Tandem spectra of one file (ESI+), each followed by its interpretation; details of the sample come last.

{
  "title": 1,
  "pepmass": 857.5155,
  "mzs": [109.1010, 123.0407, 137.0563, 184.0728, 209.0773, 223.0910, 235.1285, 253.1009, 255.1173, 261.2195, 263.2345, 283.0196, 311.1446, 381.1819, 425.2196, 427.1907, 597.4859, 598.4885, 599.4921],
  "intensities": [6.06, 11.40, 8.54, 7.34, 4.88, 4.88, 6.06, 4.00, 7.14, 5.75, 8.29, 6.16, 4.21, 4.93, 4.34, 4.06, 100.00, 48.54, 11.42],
  "annotation": ["C8H13+", "", "", "", "", "", "", "", "", "C18H29O+", "", "C8H12O9P+", "C23H19O+", "", "C22H33O8+", "", "", "", ""]
}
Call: Likely the lipid PI 36:5 (C45H77O13P, [M+H]+). Confidence 0.75. RT = 508 s

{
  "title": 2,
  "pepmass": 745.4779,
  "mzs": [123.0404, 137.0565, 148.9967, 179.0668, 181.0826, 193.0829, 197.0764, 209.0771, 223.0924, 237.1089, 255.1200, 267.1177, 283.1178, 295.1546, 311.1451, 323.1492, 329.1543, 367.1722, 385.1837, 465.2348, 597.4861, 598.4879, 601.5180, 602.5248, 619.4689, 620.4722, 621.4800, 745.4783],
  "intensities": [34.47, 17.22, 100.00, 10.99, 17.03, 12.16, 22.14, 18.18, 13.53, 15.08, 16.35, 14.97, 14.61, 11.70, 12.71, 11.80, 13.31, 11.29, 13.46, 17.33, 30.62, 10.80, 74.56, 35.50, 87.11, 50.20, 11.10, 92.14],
  "annotation": ["", "", "C2H7NaO4P+", "", "", "", "", "", "", "", "", "", "", "", "", "", "C23H21O2+", "", "", "C23H39NaO6P+", "", "", "", "", "", "", "", "C41H71NaO8P+ (precursor)"]
}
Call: Tentative composition C41H71NaO8P+. Confidence 0.65. RT = 787 s.
Chance of each structure for C41H71O8P [M+Na]+: CCC=CCC=CCC=CCC=CCCC(=O)OC(COC(=O)CCCCCCCCCC=CCCCCCCCC)COP(=O)(O)OCC, p=0.04; CCC=CCC=CCC=CCCCCCCCC(=O)OC(COC(=O)CCCCCCCC=CCC=CCCCCC)COP(=O)(O)OCC, p=0.04; CCC=CCC=CCC=CCC=CCCCCCCC(=O)OC(COC(=O)CCCCCCCC=CCCCCCC)COP(=O)(O)OCC, p=0.04; CCC=CCC=CCC=CCC=CCCCCC(=O)OC(COC(=O)CCCCCCCC=CCCCCCCCC)COP(=O)(O)OCC, p=0.03; none of these, p=0.85

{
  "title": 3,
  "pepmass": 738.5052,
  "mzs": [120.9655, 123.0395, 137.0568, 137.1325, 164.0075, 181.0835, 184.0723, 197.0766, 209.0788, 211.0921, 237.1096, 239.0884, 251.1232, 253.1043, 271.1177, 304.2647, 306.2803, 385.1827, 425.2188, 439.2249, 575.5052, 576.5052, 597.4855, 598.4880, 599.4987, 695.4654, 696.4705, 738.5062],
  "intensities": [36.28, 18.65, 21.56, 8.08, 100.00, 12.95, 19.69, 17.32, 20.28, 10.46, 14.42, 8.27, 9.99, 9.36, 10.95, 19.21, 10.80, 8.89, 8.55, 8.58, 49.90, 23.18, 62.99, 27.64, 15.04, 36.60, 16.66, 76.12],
  "annotation": ["", "", "", "C10H17+", "C2H8NNaO4P+", "", "", "", "", "", "", "C10H16NaO5+", "", "", "", "C20H34NO+", "C20H36NO+", "", "", "C21H37NaO6P+", "C37H67O4+ (C2H7NNaO4P lost)", "", "", "", "C37H68NaO4+ (C2H6NO4P lost)", "C37H69NaO8P+ (C2H5N lost)", "", "C39H74NNaO8P+ (precursor)"]
}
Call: Tentative composition C39H74NNaO8P+. Class: Glycerophospholipids. Confidence 0.75. RT = 584 s

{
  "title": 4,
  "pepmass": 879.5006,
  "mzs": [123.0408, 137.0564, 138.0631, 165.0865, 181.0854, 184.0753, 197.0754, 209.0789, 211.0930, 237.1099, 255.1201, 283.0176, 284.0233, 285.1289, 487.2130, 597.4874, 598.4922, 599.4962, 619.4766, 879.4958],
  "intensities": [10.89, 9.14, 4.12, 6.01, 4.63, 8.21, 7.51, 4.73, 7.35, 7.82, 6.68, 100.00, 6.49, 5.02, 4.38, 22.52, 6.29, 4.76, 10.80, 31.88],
  "annotation": ["", "", "", "", "", "", "", "", "C9H16NaO4+", "", "", "C6H13NaO9P+", "", "", "", "", "", "", "C34H67O9+", "C45H77NaO13P+ (precursor)"]
}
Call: Likely formula C45H77O13P ([M+Na]+, ion C45H77NaO13P+). Class: Glycerophospholipids. Confidence 0.78. RT = 518 s

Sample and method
Organism listed for the study: Homo sapiens
MS platform: maXis
Method: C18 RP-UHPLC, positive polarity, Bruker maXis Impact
Extract: ethanol
Title: CIAO C18-LC-MS/MS Positive Polarity
Tags: fecal, plasma, food
